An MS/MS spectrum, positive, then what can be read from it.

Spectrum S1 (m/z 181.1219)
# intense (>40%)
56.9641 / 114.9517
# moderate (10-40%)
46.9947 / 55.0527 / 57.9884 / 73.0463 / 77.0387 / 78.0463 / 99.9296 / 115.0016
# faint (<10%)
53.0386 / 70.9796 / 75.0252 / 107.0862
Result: Composition C11H17O2+; not identified further. A better scan would help confirm this. Much of the strong signal is not assigned to this ion. Retention time: 1.9 min.

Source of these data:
Source: Thapsia garganica
Preparation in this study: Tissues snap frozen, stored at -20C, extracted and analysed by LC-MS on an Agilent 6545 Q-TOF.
Study: Thapsia Chemical Defense
Repository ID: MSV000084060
